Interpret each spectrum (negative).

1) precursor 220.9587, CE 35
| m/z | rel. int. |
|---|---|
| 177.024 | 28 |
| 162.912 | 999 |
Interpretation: The ion is C8H5Cl2O3-. The selected precursor is its M+2 isotope peak. Observed at 646 s.

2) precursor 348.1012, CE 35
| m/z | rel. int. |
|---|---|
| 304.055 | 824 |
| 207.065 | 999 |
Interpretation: Tentatively Ampicillin, CC1(C)SC2C(NC(=O)C(N)c3ccccc3)C(=O)N2C1C(=O)O or a related isomer (C16H19N3O4S, [M-H]-). A better scan would help confirm this. Observed at 638 s.
Peak assignments: 207.065 = C11H11O4-
Ranked candidates for C16H19N3O4S [M-H]-: Ampicillin, CC1(C)SC2C(NC(=O)C(N)c3ccccc3)C(=O)N2C1C(=O)O, p=0.68; Penicillin T, CC1(C)SC2C(NC(=O)Cc3ccc(N)cc3)C(=O)N2C1C(=O)O, p=0.03; something else, p=0.29

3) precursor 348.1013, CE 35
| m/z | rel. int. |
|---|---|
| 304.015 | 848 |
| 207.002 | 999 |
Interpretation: Ion formula probably C16H18N3O4S-. A better scan would help confirm this. Much of the strong signal is not assigned to this ion. Observed at 644 s.

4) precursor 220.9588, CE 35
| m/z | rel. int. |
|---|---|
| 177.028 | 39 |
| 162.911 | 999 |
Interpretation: Ion formula probably C8H5Cl2O3-. The selected precursor is its M+2 isotope peak. Observed at 644 s.

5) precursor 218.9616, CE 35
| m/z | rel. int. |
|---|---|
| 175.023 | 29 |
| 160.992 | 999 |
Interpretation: The ion is C8H5Cl2O3-. A better scan would help confirm this. Much of the strong signal is not assigned to this ion. Observed at 646 s.

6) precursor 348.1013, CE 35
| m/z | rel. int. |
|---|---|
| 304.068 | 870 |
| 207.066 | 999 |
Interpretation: Tentatively Ampicillin, CC1(C)SC2C(NC(=O)C(N)c3ccccc3)C(=O)N2C1C(=O)O or a related isomer (C16H19N3O4S, [M-H]-). A better scan would help confirm this. Observed at 645 s.
Peak assignments: 207.066 = C11H11O4-
Ranked candidates for C16H19N3O4S [M-H]-: Ampicillin, CC1(C)SC2C(NC(=O)C(N)c3ccccc3)C(=O)N2C1C(=O)O, p=0.56; CC1(C)SC2CN(NC(=O)Cc3ccccc3)C(=O)N2C1C(=O)O, p=0.06; Penicillin T, CC1(C)SC2C(NC(=O)Cc3ccc(N)cc3)C(=O)N2C1C(=O)O, p=0.06; cephradine, CC1=C(C(=O)O)N2C(=O)C(NC(=O)C(N)C3=CCC=CC3)C2SC1, p=0.04; something else, p=0.28

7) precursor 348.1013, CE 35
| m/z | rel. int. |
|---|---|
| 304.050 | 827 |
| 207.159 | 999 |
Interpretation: Ion formula probably C16H18N3O4S-. A better scan would help confirm this. Much of the strong signal is not assigned to this ion. Observed at 640 s.

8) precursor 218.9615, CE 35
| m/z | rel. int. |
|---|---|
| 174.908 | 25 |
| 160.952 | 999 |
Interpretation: Ion formula probably C8H5Cl2O3-. Much of the strong signal is not assigned to this ion. Observed at 647 s.

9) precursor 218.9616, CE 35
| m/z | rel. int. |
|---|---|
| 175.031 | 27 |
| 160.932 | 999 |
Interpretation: Ion formula probably C8H5Cl2O3-. Much of the strong signal is not assigned to this ion. Observed at 642 s.

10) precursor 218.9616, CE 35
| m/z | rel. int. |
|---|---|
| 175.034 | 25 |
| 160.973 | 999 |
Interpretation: The ion is C8H5Cl2O3-. A better scan would help confirm this. Much of the strong signal is not assigned to this ion. Observed at 639 s.

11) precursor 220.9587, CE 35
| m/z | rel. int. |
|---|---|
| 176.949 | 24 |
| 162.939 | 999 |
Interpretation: The ion is C8H5Cl2O3-. The selected precursor is its M+2 isotope peak. Observed at 639 s.

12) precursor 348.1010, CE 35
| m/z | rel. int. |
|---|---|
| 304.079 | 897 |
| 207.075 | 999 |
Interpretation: Ion formula probably C16H18N3O4S-. A better scan would help confirm this. Much of the strong signal is not assigned to this ion. Observed at 647 s.

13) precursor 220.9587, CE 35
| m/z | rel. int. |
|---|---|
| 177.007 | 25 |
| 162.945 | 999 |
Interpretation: The ion is C8H5Cl2O3-. The selected precursor is its M+2 isotope peak. Observed at 642 s.

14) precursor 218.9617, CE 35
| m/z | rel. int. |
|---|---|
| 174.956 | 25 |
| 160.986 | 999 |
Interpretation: Ion formula probably C8H5Cl2O3-. Much of the strong signal is not assigned to this ion. Observed at 640 s.

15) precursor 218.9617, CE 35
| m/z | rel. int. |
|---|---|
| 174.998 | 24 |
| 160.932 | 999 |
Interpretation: The ion is C8H5Cl2O3-. A better scan would help confirm this. Much of the strong signal is not assigned to this ion. Observed at 644 s.

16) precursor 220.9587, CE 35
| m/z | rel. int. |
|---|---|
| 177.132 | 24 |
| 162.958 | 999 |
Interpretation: The ion is C8H5Cl2O3-. The selected precursor is its M+2 isotope peak. Observed at 641 s.

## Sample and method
Listed for the study as a whole: Jatropha curcas, blank sample
MS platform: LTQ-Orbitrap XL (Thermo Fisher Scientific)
Sample metadata: dev stage: stage 3; organism: Jatropha curcas; tissue: fruit; isolate: KDRI2022_SE15_JC0003
Project: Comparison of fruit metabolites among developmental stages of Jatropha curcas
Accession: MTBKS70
